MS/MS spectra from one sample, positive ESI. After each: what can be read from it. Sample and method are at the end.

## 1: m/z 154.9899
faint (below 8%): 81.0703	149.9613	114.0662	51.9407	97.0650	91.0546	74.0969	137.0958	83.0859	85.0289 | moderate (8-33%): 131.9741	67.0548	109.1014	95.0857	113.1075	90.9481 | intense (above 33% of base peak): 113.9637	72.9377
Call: Reads as iron adduct ion (FeC4H7N2O+). (p = 0.94). It comes off at 209 s.

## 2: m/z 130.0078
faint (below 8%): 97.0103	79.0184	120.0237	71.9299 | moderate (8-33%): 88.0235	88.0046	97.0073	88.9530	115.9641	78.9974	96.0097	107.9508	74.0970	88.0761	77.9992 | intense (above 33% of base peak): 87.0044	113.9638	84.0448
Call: No annotation. It comes off at 209 s.

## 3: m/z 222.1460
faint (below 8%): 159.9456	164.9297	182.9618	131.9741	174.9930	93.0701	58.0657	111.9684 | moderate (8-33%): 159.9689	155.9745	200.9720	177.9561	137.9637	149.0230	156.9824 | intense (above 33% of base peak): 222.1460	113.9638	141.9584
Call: Ion formula C11H21NNaO2+; adduct and structure open. This ion alone may not settle the call. Some main peaks are unassigned, so the spectrum may be mixed. It comes off at 210 s.

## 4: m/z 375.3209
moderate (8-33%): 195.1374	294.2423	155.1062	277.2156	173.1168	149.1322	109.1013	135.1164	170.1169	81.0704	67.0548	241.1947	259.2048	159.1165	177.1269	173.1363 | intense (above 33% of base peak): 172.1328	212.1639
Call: Unknown. It comes off at 211 s.

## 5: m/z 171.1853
faint (below 8%): 86.0969 [C5H12N+]	101.1157	130.9663	128.1434 [C8H18N+]	88.9529	137.0958	119.0856	110.1046	150.0139 | moderate (8-33%): 113.1074 [C6H13N2+]	155.1064	171.1853 [precursor]	148.9768	72.0813 [C4H10N+] | intense (above 33% of base peak): 100.1123 [C6H14N+]	109.1013	142.1463	67.0548 [C5H7+]
Call: C10H23N2+; most likely C10H22N2 as [M+H]+. No structure assigned. (p = 0.85). It comes off at 213 s.

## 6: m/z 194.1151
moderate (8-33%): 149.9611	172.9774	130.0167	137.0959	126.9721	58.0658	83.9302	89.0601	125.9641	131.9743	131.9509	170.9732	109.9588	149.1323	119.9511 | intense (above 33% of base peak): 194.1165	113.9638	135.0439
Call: Reads as inorganic or metal-containing ion. This scan alone may not settle the call. (p = 0.78). It comes off at 213 s.

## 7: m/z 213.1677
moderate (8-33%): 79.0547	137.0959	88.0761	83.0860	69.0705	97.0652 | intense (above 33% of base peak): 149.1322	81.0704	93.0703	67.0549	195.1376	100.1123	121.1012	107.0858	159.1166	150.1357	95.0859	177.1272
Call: Ion formula C12H22NO2+; adduct and structure open. What was isolated is the M+1 isotope of that ion. (p = 0.98). It comes off at 217 s.

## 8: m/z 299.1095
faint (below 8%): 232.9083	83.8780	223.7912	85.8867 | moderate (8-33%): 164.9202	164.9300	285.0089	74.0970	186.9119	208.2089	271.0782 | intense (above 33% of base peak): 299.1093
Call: Tentative composition C12H20NaO7+. This scan alone may not settle the call. It comes off at 218 s.

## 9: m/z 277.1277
faint (below 8%): 219.0568	90.9771	149.0231 [C8H5O3+]	201.9232	97.0651	104.0400	166.0898	60.0294 | moderate (8-33%): 80.9484	129.0183 [C5H5O4+]	158.0527	133.0495 [C5H9O4+]	105.0185 [C3H5O4+] | intense (above 33% of base peak): 157.0493 [C7H9O4+]
Call: Likely Triethyl citrate, CCOC(=O)CC(O)(CC(=O)OCC)C(=O)OCC (C12H20O7, [M+H]+). (p = 0.84). It comes off at 219 s.
Ranked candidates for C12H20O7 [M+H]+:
  0.84 Triethyl citrate, CCOC(=O)CC(O)(CC(=O)OCC)C(=O)OCC
  0.16 not listed

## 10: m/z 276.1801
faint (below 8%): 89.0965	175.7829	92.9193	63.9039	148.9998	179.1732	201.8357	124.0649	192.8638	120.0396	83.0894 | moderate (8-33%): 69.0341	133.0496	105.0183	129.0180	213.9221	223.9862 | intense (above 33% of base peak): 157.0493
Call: Tentative composition C13H26NO5+. This scan alone may not settle the call. Some main peaks are unassigned, so the spectrum may be mixed. It comes off at 220 s.

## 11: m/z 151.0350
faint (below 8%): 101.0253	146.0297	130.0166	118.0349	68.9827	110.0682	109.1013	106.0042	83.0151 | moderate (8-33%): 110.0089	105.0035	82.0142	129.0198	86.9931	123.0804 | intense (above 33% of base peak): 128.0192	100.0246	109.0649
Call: Reads as magnesium adduct ion (MgC5H7N2O2+). (p = 0.79). It comes off at 220 s.

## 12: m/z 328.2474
moderate (8-33%): 275.1996	83.0861 [C6H11+]	95.0496 [C6H7O+]	163.1115 [C11H15O+]	107.0859 [C8H11+]	194.1255	105.0702 [C8H9+]	175.1119 [C12H15O+]	125.0962 [C8H13O+]	133.1011 [C10H13+]	97.1015 [C7H13+]	79.0549 [C6H7+]	170.1174 [C9H16NO2+] | intense (above 33% of base peak): 193.1220	292.2260	293.2108 [C18H29O3+]	81.0339 [C5H5O+]	210.1483 [C12H20NO2+]
Call: Tentative composition C18H34NO4+. (p = 0.84). It comes off at 221 s.

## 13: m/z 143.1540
faint (below 8%): 70.0131	115.1185	102.9705	103.9558	98.0966 [C6H12N+]	58.0658 [C3H8N+]	56.9655 | moderate (8-33%): 72.0813 [C4H10N+]	121.9661	79.0183	120.0236	143.1541 [precursor]	88.0235	85.0764 [C4H9N2+]	122.0192 | intense (above 33% of base peak): 114.1152	100.1123 [C6H14N+]	84.9601
Call: C8H19N2+; most likely C8H18N2 as [M+H]+. No structure assigned. (p = 0.74). It comes off at 221 s.

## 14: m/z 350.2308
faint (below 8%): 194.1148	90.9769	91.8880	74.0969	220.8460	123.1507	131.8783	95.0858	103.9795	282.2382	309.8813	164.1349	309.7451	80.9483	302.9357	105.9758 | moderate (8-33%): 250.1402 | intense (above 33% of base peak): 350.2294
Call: No annotation. It comes off at 222 s.

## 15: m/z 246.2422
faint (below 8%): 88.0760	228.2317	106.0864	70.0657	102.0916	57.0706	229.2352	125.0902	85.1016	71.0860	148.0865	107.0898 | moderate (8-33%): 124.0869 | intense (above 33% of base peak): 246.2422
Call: Ion formula C14H32NO2+; adduct and structure open. It comes off at 224 s.

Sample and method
Mass spectrometer: Q Exactive
Study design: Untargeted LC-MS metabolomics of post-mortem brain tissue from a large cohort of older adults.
This injection: run type: blank
Dataset: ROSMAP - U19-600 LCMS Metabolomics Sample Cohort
Tags: brain
Accession: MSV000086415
